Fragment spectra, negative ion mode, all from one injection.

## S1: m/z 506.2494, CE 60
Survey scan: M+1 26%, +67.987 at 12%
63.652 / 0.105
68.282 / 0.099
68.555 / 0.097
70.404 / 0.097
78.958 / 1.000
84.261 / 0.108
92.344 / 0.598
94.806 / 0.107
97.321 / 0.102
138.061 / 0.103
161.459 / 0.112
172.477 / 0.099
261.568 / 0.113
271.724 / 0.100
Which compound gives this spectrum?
Ion formula probably C21H42NNaO9P-. This ion alone may not settle the call. Much of the strong signal is not assigned to this ion. tR 6.8 min.

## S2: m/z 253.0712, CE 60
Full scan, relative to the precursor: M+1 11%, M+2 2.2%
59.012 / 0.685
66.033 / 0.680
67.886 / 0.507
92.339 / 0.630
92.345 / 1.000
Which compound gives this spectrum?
Ion formula probably C12H13O6-. A better scan would help confirm this. Much of the strong signal is not assigned to this ion. tR 3.6 min.

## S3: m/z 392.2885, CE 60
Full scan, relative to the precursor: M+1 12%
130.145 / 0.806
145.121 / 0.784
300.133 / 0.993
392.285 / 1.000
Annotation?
Ion formula probably C24H39O4-. The selected precursor is its M+1 isotope peak. tR 7.7 min.

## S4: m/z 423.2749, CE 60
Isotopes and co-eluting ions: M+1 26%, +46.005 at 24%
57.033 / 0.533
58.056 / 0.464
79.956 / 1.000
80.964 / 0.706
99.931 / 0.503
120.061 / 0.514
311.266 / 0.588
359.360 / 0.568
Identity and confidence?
Ion formula probably C24H39O6-. A better scan would help confirm this. Much of the strong signal is not assigned to this ion. tR 4.6 min.

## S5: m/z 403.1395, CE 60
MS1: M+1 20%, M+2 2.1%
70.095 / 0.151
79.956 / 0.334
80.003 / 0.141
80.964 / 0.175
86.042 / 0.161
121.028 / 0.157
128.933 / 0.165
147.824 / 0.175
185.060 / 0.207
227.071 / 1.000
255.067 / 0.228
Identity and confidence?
Ion formula probably C21H23O8-. tR 4.5 min.

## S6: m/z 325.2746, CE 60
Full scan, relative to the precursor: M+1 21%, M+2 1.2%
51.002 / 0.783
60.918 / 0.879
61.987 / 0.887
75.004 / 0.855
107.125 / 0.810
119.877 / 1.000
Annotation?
Ion formula probably C20H37O3-. Much of the strong signal is not assigned to this ion. tR 9.7 min.

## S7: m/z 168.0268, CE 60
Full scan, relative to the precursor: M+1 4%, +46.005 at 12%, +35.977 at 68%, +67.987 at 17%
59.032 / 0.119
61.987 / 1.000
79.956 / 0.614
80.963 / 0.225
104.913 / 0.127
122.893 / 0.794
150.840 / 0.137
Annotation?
Reads as inorganic or metal-containing ion. Confidence 0.80. tR 1.5 min.

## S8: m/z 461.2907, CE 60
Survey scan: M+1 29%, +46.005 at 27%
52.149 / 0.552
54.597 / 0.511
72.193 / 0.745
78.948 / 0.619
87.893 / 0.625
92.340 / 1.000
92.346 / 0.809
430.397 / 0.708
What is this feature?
Ion formula probably C27H41O6-. Much of the strong signal is not assigned to this ion. tR 4.6 min.

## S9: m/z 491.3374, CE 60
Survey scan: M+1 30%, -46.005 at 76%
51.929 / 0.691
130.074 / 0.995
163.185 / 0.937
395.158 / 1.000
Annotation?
Ion formula probably C29H47O6-. Much of the strong signal is not assigned to this ion. tR 9.4 min.

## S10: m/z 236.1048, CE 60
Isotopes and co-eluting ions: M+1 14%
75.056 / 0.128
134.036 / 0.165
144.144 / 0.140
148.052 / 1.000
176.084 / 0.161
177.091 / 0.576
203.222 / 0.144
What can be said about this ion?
Losses from the precursor: C2H4O2 to 176.084. Small ions: 148.052 C7H6N3O-. tR 6.0 min.

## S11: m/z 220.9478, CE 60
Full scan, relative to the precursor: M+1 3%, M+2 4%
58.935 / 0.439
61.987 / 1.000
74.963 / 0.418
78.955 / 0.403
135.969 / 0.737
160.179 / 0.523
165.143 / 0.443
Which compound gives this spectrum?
Reads as inorganic or metal-containing ion. Confidence 0.65. tR 12.4 min.

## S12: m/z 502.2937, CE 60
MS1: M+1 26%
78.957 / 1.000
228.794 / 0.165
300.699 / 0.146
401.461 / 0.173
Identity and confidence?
Ion formula probably C25H45NO7P-. Much of the strong signal is not assigned to this ion. tR 7.8 min.

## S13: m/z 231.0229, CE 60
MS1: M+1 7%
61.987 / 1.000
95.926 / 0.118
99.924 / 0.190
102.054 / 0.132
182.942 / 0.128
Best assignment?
Reads as inorganic or metal-containing ion. Confidence 0.65. tR 1.5 min.

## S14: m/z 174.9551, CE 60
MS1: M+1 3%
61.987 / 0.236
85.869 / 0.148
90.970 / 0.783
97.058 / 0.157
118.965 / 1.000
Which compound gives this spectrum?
Reads as inorganic or metal-containing ion. Confidence 0.80. tR 6.9 min.

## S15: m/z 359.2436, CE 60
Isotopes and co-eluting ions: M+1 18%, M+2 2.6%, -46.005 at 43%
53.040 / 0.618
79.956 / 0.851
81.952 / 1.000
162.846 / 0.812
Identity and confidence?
Ion formula probably C19H35O6-. Much of the strong signal is not assigned to this ion. tR 5.4 min.

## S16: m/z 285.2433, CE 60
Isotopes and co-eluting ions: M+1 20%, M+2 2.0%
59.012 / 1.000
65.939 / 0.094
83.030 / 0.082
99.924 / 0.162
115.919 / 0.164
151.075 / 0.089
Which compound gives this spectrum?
Ion formula probably C17H33O3-. A better scan would help confirm this. tR 10.5 min.

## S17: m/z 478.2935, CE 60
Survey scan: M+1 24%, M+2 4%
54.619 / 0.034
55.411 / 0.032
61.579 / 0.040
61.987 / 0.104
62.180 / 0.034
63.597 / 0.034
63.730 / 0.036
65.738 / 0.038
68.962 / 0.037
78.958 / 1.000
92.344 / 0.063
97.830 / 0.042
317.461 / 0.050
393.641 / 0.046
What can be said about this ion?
Ion formula probably C23H45NO7P-. Much of the strong signal is not assigned to this ion. tR 8.3 min.

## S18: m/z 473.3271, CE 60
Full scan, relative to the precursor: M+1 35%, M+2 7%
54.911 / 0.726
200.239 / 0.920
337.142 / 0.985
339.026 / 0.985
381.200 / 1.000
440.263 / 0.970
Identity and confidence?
Ion formula probably C29H45O5-. A better scan would help confirm this. Much of the strong signal is not assigned to this ion. tR 9.6 min.

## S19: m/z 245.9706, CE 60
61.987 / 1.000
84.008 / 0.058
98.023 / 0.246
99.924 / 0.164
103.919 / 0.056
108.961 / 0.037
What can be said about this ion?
Reads as inorganic or metal-containing ion. Confidence 0.80. The spectrum may be mixed. tR 2.3 min.

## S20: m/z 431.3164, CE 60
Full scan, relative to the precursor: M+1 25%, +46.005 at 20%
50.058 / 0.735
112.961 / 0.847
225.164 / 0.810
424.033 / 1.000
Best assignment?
Ion formula probably C27H43O4-. Much of the strong signal is not assigned to this ion. tR 9.0 min.

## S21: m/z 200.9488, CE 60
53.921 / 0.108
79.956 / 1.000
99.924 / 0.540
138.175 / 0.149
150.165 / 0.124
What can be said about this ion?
Reads as inorganic or metal-containing ion. Confidence 0.65. tR 2.5 min.

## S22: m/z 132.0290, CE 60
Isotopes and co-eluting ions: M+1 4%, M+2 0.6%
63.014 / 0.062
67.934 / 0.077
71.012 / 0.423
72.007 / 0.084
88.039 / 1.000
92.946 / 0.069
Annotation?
Likely formula C4H7NO4 ([M-H]-, ion C4H6NO4-). tR 1.5 min.

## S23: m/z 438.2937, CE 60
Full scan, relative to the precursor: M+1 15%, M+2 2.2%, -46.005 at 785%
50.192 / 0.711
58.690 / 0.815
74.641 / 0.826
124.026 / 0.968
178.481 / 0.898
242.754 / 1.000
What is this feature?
The ion is C25H41O6-. The selected precursor is its M+1 isotope peak. tR 6.2 min.

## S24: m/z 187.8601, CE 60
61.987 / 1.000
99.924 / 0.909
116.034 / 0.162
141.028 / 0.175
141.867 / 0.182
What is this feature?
Reads as inorganic or metal-containing ion. Confidence 0.65. tR 8.8 min.

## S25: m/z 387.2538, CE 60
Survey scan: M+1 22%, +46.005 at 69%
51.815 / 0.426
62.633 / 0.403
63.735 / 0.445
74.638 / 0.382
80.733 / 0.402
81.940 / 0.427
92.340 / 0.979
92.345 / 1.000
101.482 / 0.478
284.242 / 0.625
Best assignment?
Ion formula probably C24H35O4-. A better scan would help confirm this. Much of the strong signal is not assigned to this ion. tR 5.3 min.

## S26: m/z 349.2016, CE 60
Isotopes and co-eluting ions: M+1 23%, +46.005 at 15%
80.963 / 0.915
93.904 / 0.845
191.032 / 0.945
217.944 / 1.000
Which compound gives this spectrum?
Ion formula probably C20H29O5-. Much of the strong signal is not assigned to this ion. tR 5.1 min.

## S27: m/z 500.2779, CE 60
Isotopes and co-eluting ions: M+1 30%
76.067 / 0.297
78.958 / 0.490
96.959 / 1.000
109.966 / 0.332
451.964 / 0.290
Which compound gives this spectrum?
Ion formula probably C25H43NO7P-. A better scan would help confirm this. Much of the strong signal is not assigned to this ion. tR 7.1 min.

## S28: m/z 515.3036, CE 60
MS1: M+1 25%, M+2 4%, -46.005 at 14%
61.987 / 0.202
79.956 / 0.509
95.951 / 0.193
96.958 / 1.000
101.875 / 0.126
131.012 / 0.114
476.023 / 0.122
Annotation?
The ion is C27H47O7S-. Much of the strong signal is not assigned to this ion. tR 6.1 min.

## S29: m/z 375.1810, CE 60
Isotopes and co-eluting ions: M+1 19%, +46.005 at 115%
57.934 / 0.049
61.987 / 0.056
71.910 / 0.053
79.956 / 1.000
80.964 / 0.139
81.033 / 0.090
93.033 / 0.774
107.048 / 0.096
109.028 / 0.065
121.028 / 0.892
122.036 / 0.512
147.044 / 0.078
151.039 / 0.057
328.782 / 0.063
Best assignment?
Ion formula probably C21H27O6-. Much of the strong signal is not assigned to this ion. tR 4.6 min.

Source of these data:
Organism: Rattus norvegicus
MS platform: Thermo Q Exactive Orbitrap
Sample: time: 2 weeks; material: feces; dose: 100 mg/kg body weight; health: CCl4-induced liver fibrosis; treatment: 40% CCl4 + corn oil(Two times each week)
Project: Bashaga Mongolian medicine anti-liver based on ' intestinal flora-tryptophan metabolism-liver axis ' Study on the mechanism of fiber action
